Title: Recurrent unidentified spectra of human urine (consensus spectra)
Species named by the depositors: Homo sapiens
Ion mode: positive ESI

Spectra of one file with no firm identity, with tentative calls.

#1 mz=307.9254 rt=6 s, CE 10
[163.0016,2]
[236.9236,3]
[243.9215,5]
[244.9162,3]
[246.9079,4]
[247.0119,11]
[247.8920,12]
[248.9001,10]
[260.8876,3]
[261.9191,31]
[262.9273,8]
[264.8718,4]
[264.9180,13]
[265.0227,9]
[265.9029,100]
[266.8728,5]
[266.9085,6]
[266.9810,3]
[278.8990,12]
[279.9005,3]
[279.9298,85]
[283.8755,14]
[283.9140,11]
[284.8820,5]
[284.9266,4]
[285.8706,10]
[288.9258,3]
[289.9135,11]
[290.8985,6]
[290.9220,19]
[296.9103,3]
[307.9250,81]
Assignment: Reads as inorganic or metal-containing ion. Estimated probability 0.65.

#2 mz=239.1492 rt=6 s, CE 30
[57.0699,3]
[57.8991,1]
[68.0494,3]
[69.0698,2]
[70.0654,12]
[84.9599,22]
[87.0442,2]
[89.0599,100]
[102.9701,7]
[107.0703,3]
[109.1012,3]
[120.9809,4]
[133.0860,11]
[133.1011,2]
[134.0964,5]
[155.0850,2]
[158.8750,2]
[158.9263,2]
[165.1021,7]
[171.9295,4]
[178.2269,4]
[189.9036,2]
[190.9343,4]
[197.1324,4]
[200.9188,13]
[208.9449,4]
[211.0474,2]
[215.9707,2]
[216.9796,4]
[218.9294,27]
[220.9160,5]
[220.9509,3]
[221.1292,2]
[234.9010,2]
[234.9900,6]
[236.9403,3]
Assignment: Small ions: 165.1021 C9H13N2O+, 133.0860 C6H13O3+, 89.0599 C4H9O2+, 70.0654 C4H8N+. Often a marker: 89.0599 (polyethylene glycol unit); isomers are possible.

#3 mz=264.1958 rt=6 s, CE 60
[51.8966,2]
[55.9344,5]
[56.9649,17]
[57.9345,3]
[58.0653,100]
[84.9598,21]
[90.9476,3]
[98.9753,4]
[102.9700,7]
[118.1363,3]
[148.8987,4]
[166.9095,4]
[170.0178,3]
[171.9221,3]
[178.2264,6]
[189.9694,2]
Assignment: [M+H]+ of C16H25NO2; a weak lead is Tramadol, COc1cccc(C2(O)CCCCC2CN(C)C)c1 or something close to it. Estimated probability 0.50.
Structure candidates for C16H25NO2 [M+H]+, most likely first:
  Tramadol, COc1cccc(C2(O)CCCCC2CN(C)C)c1, p=0.29
  Desvenlafaxine, CN(C)CC(c1ccc(O)cc1)C1(O)CCCCC1, p=0.11
  CC1CCC(CN(C)C)C(O)(c2cccc(O)c2)C1, p=0.04
  none of these, p=0.56
Assigned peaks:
  m/z 58.0653 C3H8N+

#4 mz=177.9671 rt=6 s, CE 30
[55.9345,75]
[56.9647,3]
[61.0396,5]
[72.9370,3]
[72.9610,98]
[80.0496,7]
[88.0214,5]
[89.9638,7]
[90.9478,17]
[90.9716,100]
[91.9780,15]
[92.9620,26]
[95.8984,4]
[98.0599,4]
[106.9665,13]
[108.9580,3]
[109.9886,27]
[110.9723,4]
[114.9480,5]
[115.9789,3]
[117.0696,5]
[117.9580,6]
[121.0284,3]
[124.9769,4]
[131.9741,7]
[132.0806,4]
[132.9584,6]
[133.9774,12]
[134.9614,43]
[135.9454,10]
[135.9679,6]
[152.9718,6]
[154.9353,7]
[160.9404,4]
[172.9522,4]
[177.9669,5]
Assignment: Reads as inorganic or metal-containing ion. Estimated probability 0.80.

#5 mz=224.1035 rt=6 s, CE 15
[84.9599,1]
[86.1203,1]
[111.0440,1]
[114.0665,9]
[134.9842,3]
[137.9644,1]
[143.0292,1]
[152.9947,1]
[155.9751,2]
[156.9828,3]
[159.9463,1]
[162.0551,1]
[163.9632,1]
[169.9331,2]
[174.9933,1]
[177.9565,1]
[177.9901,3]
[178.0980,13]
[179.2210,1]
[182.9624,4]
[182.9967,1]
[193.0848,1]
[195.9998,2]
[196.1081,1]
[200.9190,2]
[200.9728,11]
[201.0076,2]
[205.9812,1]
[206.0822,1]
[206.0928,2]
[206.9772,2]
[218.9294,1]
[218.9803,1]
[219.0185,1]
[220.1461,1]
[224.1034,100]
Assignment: Best ion formula, uncertain: C10H14N3O3+.

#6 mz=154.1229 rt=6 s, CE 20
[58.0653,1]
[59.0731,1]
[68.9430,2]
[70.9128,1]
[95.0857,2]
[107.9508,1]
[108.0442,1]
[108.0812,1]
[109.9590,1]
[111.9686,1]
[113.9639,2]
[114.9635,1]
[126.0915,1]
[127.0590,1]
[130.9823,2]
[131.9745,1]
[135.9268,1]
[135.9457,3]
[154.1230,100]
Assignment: Best ion formula, uncertain: C9H16NO+.

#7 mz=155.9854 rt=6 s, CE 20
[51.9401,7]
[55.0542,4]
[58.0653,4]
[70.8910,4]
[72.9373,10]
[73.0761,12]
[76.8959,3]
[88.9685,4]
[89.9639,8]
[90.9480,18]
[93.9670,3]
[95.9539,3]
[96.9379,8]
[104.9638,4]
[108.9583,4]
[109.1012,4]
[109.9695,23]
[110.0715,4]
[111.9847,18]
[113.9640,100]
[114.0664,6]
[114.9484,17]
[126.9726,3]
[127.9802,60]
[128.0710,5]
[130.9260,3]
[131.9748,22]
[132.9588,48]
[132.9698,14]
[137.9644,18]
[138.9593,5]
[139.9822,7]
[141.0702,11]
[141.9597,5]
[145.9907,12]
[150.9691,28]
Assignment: Reads as inorganic or metal-containing ion. Estimated probability 0.65.

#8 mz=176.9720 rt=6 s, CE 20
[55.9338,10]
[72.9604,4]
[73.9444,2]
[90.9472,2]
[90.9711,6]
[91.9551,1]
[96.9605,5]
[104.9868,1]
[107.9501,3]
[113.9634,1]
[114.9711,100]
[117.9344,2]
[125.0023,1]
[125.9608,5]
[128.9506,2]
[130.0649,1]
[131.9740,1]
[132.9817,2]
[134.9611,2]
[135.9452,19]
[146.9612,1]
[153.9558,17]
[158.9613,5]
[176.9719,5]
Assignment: Reads as inorganic or metal-containing ion. Estimated probability 0.80.
